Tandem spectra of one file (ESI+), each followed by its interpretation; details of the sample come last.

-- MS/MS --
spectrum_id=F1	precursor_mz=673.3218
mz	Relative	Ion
105.0703	4929	C8H9+
109.1016	4529	C8H13+
119.0858	5400	C9H11+
123.0443	5098	C7H7O2+
127.0392	7710	C6H7O3+
133.1013	4861	C10H13+
197.0809	10000	C10H13O4+
199.1119	5229	C14H15O+
225.1122	9639	C12H17O4+
315.1953	4771	C20H27O3+
Assignment: Tentative composition C36H49O12+. Confidence 0.88. CE 27.5.

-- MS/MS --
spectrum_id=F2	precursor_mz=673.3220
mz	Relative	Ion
105.0704	5122	C8H9+
109.0288	4160	C6H5O2+
109.1016	4189	C8H13+
119.0859	6118	C9H11+
123.0443	6230	C7H7O2+
127.0392	7080	C6H7O3+
133.1013	4490	C10H13+
197.0810	10000	C10H13O4+
199.1119	4700	C14H15O+
225.1123	8081	C12H17O4+
Assignment: Tentative composition C36H49O12+. Confidence 0.88. CE 27.5.

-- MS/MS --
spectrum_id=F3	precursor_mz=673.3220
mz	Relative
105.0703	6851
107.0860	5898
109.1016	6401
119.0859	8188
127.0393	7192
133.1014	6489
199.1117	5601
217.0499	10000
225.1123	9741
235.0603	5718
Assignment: Formula candidates: C36H49O12+ (100% of fragment height). Top candidate: [M+H]+ of C36H48O12. Assuming C36H49O12+: main product ions: 235.0603 C12H11O5+, 225.1123 C12H17O4+, 217.0499 C12H9O4+, 199.1117 C14H15O+, 133.1014 C10H13+, 127.0393 C6H7O3+, 119.0859 C9H11+, 109.1016 C8H13+, 107.0860 C8H11+, 105.0703 C8H9+. CE 27.5.

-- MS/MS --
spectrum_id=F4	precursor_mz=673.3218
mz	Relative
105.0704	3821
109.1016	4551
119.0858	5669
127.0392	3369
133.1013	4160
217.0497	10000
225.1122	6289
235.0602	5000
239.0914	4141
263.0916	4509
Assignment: Formula candidates: C36H49O12+ (100% of fragment height). Top candidate: [M+H]+ of C36H48O12. Assuming C36H49O12+: peaks explained: 263.0916 C14H15O5+, 239.0914 C12H15O5+, 235.0602 C12H11O5+, 225.1122 C12H17O4+, 217.0497 C12H9O4+, 133.1013 C10H13+, 127.0392 C6H7O3+, 119.0858 C9H11+, 109.1016 C8H13+, 105.0704 C8H9+. CE 27.5.

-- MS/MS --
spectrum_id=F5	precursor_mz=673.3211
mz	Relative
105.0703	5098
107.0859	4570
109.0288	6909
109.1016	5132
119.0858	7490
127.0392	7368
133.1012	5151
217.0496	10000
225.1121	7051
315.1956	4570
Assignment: Formula candidates: C36H49O12+ (100% of fragment height). Top candidate: [M+H]+ of C36H48O12. Assuming C36H49O12+: assigned ions: 315.1956 C20H27O3+, 225.1121 C12H17O4+, 217.0496 C12H9O4+, 133.1012 C10H13+, 127.0392 C6H7O3+, 119.0858 C9H11+, 109.1016 C8H13+, 109.0288 C6H5O2+, 107.0859 C8H11+, 105.0703 C8H9+. CE 27.5.

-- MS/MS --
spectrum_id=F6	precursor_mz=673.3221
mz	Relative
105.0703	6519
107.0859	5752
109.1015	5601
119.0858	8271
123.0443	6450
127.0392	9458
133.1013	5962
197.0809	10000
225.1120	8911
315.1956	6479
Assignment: Formula candidates: C36H49O12+ (100% of fragment height). Top candidate: [M+H]+ of C36H48O12. Assuming C36H49O12+: assigned ions: 315.1956 C20H27O3+, 225.1120 C12H17O4+, 197.0809 C10H13O4+, 133.1013 C10H13+, 127.0392 C6H7O3+, 123.0443 C7H7O2+, 119.0858 C9H11+, 109.1015 C8H13+, 107.0859 C8H11+, 105.0703 C8H9+. CE 27.5.

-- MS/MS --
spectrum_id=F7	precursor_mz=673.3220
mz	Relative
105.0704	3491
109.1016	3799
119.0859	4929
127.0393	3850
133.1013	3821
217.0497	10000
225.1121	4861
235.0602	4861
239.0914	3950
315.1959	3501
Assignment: Formula candidates: C36H49O12+ (100% of fragment height). Top candidate: [M+H]+ of C36H48O12. Assuming C36H49O12+: fragment formulas: 315.1959 C20H27O3+, 239.0914 C12H15O5+, 235.0602 C12H11O5+, 225.1121 C12H17O4+, 217.0497 C12H9O4+, 133.1013 C10H13+, 127.0393 C6H7O3+, 119.0859 C9H11+, 109.1016 C8H13+, 105.0704 C8H9+. CE 27.5.

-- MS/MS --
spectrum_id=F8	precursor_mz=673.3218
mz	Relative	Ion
105.0703	4509	C8H9+
109.0288	3950	C6H5O2+
109.1016	3960	C8H13+
119.0858	5439	C9H11+
123.0443	6392	C7H7O2+
127.0391	6958	C6H7O3+
179.0703	4360	C10H11O3+
197.0809	10000	C10H13O4+
225.1121	6519	C12H17O4+
315.1954	4260	C20H27O3+
Assignment: Tentative composition C36H49O12+. Confidence 0.88. CE 27.5.

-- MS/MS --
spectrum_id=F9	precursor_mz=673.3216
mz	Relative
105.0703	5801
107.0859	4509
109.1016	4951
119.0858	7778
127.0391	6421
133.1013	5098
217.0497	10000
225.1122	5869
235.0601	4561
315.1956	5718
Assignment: Formula candidates: C36H49O12+ (100% of fragment height). Top candidate: [M+H]+ of C36H48O12. Assuming C36H49O12+: fragment formulas: 315.1956 C20H27O3+, 235.0601 C12H11O5+, 225.1122 C12H17O4+, 217.0497 C12H9O4+, 133.1013 C10H13+, 127.0391 C6H7O3+, 119.0858 C9H11+, 109.1016 C8H13+, 107.0859 C8H11+, 105.0703 C8H9+. CE 27.5.

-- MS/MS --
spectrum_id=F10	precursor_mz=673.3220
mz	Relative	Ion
105.0703	6211	C8H9+
107.0859	5068	C8H11+
109.0288	4951	C6H5O2+
119.0858	7012	C9H11+
123.0443	5942	C7H7O2+
127.0391	10000	C6H7O3+
133.1013	5430	C10H13+
197.0810	9712	C10H13O4+
225.1120	7178	C12H17O4+
315.1955	5151	C20H27O3+
Assignment: Tentative composition C36H49O12+. Confidence 0.88. CE 27.5.

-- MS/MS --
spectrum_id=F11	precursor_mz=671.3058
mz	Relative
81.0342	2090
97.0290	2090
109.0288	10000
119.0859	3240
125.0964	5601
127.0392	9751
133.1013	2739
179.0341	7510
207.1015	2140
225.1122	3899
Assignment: Formula candidates: C36H47O12+ (100% of fragment height). Top candidate: [M+H]+ of C36H46O12. Assuming C36H47O12+: fragments: 225.1122 C12H17O4+, 207.1015 C12H15O3+, 179.0341 C9H7O4+, 133.1013 C10H13+, 127.0392 C6H7O3+, 125.0964 C8H13O+, 119.0859 C9H11+, 109.0288 C6H5O2+, 97.0290 C5H5O2+, 81.0342 C5H5O+. CE 27.5.

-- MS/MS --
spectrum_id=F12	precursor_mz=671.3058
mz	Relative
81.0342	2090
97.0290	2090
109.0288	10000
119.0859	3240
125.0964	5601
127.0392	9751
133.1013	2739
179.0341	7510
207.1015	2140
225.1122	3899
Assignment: Formula candidates: C36H47O12+ (100% of fragment height). Top candidate: [M+H]+ of C36H46O12. Assuming C36H47O12+: assigned ions: 225.1122 C12H17O4+, 207.1015 C12H15O3+, 179.0341 C9H7O4+, 133.1013 C10H13+, 127.0392 C6H7O3+, 125.0964 C8H13O+, 119.0859 C9H11+, 109.0288 C6H5O2+, 97.0290 C5H5O2+, 81.0342 C5H5O+. CE 27.5.

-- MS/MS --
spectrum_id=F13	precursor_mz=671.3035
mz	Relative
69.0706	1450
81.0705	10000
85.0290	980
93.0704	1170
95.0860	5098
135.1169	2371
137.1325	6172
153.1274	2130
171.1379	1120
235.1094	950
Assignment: Formula candidates: C29H52O15P+ (100% of fragment height); C34H48NaO12+ (100% of fragment height). By mass alone: 153.1274 C10H17O+, 137.1325 C10H17+, 135.1169 C10H15+, 95.0860 C7H11+, 93.0704 C7H9+, 85.0290 C4H5O2+, 81.0705 C6H9+, 69.0706 C5H9+. CE 27.5.

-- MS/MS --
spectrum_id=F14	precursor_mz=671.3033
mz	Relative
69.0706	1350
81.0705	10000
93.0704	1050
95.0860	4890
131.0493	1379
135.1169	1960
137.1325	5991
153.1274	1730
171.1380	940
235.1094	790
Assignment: Formula candidates: C34H48NaO12+ (93% of fragment height); C31H47N2O14+ (87% of fragment height). By mass alone: 153.1274 C10H17O+, 137.1325 C10H17+, 135.1169 C10H15+, 95.0860 C7H11+, 93.0704 C7H9+, 81.0705 C6H9+, 69.0706 C5H9+. CE 27.5.

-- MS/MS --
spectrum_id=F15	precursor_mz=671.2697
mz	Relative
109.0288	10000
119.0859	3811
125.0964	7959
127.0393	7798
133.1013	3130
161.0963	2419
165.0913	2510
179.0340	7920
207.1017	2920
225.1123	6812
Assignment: Formula candidates: C35H43O13+ (100% of fragment height). Top candidate: [M+H]+ of C35H42O13. Assuming C35H43O13+: assigned ions: 225.1123 C12H17O4+, 207.1017 C12H15O3+, 179.0340 C9H7O4+, 165.0913 C10H13O2+, 161.0963 C11H13O+, 133.1013 C10H13+, 127.0393 C6H7O3+, 125.0964 C8H13O+, 119.0859 C9H11+, 109.0288 C6H5O2+. CE 27.5.

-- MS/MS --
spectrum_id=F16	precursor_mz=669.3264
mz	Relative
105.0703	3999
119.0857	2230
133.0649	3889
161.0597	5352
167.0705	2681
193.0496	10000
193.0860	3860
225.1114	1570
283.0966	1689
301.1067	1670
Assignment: By mass alone: 119.0857 C9H11+, 105.0703 C8H9+. CE 27.5.

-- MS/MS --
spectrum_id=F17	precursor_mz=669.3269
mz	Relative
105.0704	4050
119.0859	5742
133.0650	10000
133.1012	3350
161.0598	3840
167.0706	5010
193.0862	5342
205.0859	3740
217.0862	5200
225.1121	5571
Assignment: Formula candidates: C37H49O11+ (100% of fragment height). Top candidate: [M+H]+ of C37H48O11. Assuming C37H49O11+: fragment formulas: 225.1121 C12H17O4+, 217.0862 C13H13O3+, 205.0859 C12H13O3+, 193.0862 C11H13O3+, 167.0706 C9H11O3+, 161.0598 C10H9O2+, 133.1012 C10H13+, 133.0650 C9H9O+, 119.0859 C9H11+, 105.0704 C8H9+. CE 27.5.

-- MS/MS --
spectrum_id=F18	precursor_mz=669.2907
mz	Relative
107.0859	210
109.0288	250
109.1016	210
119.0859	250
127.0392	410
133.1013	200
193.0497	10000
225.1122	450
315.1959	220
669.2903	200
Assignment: Formula candidates: C36H45O12+ (94% of fragment height). Top candidate: [M+H]+ of C36H44O12. Assuming C36H45O12+: fragments: 225.1122 C12H17O4+, 193.0497 C10H9O4+, 127.0392 C6H7O3+. CE 27.5.

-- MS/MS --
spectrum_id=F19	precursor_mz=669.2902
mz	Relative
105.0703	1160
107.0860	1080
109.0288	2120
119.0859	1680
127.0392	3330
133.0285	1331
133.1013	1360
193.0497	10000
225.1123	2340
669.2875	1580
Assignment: Formula candidates: C36H45O12+ (96% of fragment height). Top candidate: [M+H]+ of C36H44O12. Assuming C36H45O12+: peaks explained: 225.1123 C12H17O4+, 193.0497 C10H9O4+, 133.1013 C10H13+, 133.0285 C8H5O2+, 127.0392 C6H7O3+, 119.0859 C9H11+, 109.0288 C6H5O2+, 107.0860 C8H11+, 105.0703 C8H9+. CE 27.5.

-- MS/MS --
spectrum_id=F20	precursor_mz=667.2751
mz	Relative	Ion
105.0703	4670	C8H9+
119.0858	3899	C9H11+
147.1168	3660	C11H15+
161.1325	4121	C12H17+
203.1795	9482	C15H23+
204.1873	5342	C15H24+•
273.0393	4910	C14H9O6+
301.0341	7910	C15H9O7+
303.0498	7642	C15H11O7+
505.2218	10000	C30H33O7+
Assignment: Tentative composition C36H43O12+. Confidence 0.76. CE 27.5.

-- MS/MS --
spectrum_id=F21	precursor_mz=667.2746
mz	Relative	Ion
105.0703	4360	C8H9+
119.0857	3540	C9H11+
147.1168	5068	C11H15+
153.0182	4580	C7H5O4+
203.1796	3821	C15H23+
273.0394	3369	C14H9O6+
301.0342	3020	C15H9O7+
303.0498	10000	C15H11O7+
487.2118	3230	C30H31O6+
505.2222	7778	C30H33O7+
Assignment: Tentative composition C36H43O12+. Confidence 0.76. CE 27.5.

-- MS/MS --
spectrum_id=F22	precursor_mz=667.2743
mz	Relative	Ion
95.0861	2150	C7H11+
105.0703	3450	C8H9+
119.0858	2891	C9H11+
147.1168	3721	C11H15+
153.0183	2949	C7H5O4+
203.1795	2571	C15H23+
273.0395	2200	C14H9O6+
301.0345	2571	C15H9O7+
303.0499	10000	C15H11O7+
505.2221	5659	C30H33O7+
Assignment: Tentative composition C36H43O12+. Confidence 0.76. CE 27.5.

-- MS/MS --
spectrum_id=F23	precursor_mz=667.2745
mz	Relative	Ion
105.0703	3320	C8H9+
119.0857	2849	C9H11+
147.1168	4260	C11H15+
153.0182	3469	C7H5O4+
203.1795	3091	C15H23+
273.0393	2939	C14H9O6+
301.0342	2590	C15H9O7+
303.0498	10000	C15H11O7+
487.2117	2500	C30H31O6+
505.2219	6812	C30H33O7+
Assignment: Tentative composition C36H43O12+. Confidence 0.76. CE 27.5.

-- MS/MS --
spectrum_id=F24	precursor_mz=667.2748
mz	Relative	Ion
105.0703	1620	C8H9+
119.0857	1610	C9H11+
147.1169	2400	C11H15+
153.0182	2050	C7H5O4+
203.1796	1260	C15H23+
273.0394	2539	C14H9O6+
301.0344	2490	C15H9O7+
303.0499	10000	C15H11O7+
315.0494	1180
505.2223	1730	C30H33O7+
Assignment: Tentative composition C36H43O12+. Confidence 0.76. CE 27.5.

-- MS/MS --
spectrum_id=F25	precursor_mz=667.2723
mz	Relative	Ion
167.0314	320	C6H8NaO4+
175.0367	350	C8H8NaO3+
203.0319	470	C9H8NaO4+
295.1153	1140	C13H20NaO6+
319.0784	350	C14H16NaO7+
405.1161	180
447.1626	7759	C21H28NaO9+
448.1659	260
505.2227	240
667.2719	10000	precursor
Assignment: Tentative composition C34H44NaO12+. Confidence 0.79. CE 27.5.

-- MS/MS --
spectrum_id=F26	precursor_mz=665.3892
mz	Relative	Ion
93.0704	7402	C7H9+
95.0861	6880	C7H11+
107.0860	8262	C8H11+
119.0858	7881	C9H11+
135.1170	6992	C10H15+
187.1483	6641	C14H19+
201.1638	10000	C15H21+
435.3261	6729	C30H43O2+
453.3364	8838	C30H45O3+
471.3474	6138	C30H47O4+
Assignment: [M+H]+ of C36H56O11; a weak lead is CC1(C)CCC2(C(=O)O)CCC3(C)C(=CCC4C5(C)CC(O)C(OC6OC(C(=O)O)C(O)C(O)C6O)C(C)(CO)C5CCC43C)C2C1 or something close to it. Confidence 0.50. CE 27.5.

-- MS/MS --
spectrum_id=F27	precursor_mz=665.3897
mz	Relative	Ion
95.0862	7080	C7H11+
107.0860	6318	C8H11+
119.0860	8970	C9H11+
187.1483	7202	C14H19+
189.1640	6489	C14H21+
201.1640	10000	C15H21+
407.3312	7012	C29H43O+
435.3267	7920	C30H43O2+
453.3369	9570	C30H45O3+
471.3478	6592	C30H47O4+
Assignment: [M+H]+ of C36H56O11; a weak lead is CC1(C)CCC2(C(=O)O)CCC3(C)C(=CCC4C5(C)CC(O)C(OC6OC(C(=O)O)C(O)C(O)C6O)C(C)(CO)C5CCC43C)C2C1 or something close to it. Confidence 0.50. CE 27.5.

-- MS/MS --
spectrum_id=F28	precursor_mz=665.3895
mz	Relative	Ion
95.0861	6509	C7H11+
107.0860	6128	C8H11+
119.0858	8120	C9H11+
145.1012	6489	C11H13+
187.1482	6460	C14H19+
189.1639	6099	C14H21+
201.1639	10000	C15H21+
435.3263	6528	C30H43O2+
453.3366	8560	C30H45O3+
471.3473	6528	C30H47O4+
Assignment: [M+H]+ of C36H56O11; a weak lead is CC1(C)CCC2(C(=O)O)CCC3(C)C(=CCC4C5(C)CC(O)C(OC6OC(C(=O)O)C(O)C(O)C6O)C(C)(CO)C5CCC43C)C2C1 or something close to it. Confidence 0.50. CE 27.5.

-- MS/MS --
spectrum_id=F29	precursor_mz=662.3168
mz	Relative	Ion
105.0702	6890	C8H9+
107.0858	5361	C8H11+
109.1015	5518	C8H13+
119.0857	7432	C9H11+
127.0391	8540	C6H7O3+
133.1012	6060	C10H13+
199.1117	8608	C14H15O+
217.1223	4319	C14H17O2+
225.1119	10000	C12H17O4+
441.2267	5498	C26H33O6+
Assignment: Tentative composition C34H48NO12+. Confidence 0.57. CE 27.5.

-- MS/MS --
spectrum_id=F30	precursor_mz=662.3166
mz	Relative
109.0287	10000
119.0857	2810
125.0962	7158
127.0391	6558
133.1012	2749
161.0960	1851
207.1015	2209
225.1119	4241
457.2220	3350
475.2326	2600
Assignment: Formula candidates: C34H48NO12+ (100% of fragment height). By mass alone: 133.1012 C10H13+, 127.0391 C6H7O3+, 125.0962 C8H13O+, 119.0857 C9H11+, 109.0287 C6H5O2+. CE 27.5.

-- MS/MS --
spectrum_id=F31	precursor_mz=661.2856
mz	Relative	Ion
109.0288	10000	C6H5O2+
119.0858	3069	C9H11+
125.0963	7310	C8H13O+
127.0392	7031	C6H7O3+
133.1014	2649	C10H13+
150.0550	2571
151.0392	4961	C8H7O3+
165.0912	2000	C10H13O2+
207.1017	2230	C12H15O3+
225.1122	4609	C12H17O4+
Assignment: Tentative composition C34H45O13+. Confidence 0.50. CE 27.5.

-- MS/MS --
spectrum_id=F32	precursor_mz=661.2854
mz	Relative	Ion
81.0342	1650	C5H5O+
109.0288	10000	C6H5O2+
119.0858	2830	C9H11+
125.0963	6768	C8H13O+
127.0391	6118	C6H7O3+
133.1013	2190	C10H13+
151.0391	1930	C8H7O3+
165.0911	1860	C10H13O2+
207.1015	1899	C12H15O3+
225.1122	3979	C12H17O4+
Assignment: Tentative composition C34H45O13+. Confidence 0.50. CE 27.5.

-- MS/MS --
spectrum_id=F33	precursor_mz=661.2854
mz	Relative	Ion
109.0288	10000	C6H5O2+
119.0858	3301	C9H11+
125.0963	7329	C8H13O+
127.0392	7012	C6H7O3+
133.1013	2791	C10H13+
161.0963	1980	C11H13O+
165.0911	2150	C10H13O2+
169.0497	2490	C8H9O4+
207.1018	2300	C12H15O3+
225.1122	4771	C12H17O4+
Assignment: Tentative composition C34H45O13+. Confidence 0.50. CE 27.5.

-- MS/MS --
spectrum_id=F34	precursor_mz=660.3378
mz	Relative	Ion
109.0288	10000	C6H5O2+
119.0858	2930	C9H11+
125.0963	7061	C8H13O+
127.0391	6558	C6H7O3+
133.1013	2661	C10H13+
165.0911	2100	C10H13O2+
207.1017	2220	C12H15O3+
225.1122	3940	C12H17O4+
457.2220	4060	C26H33O7+
475.2333	3411	C26H35O8+
Assignment: Tentative composition C35H50NO11+. Confidence 0.76. CE 27.5.

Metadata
Organism listed for the study: Solidago canadensis
Acquired on: Q Exactive
Dataset: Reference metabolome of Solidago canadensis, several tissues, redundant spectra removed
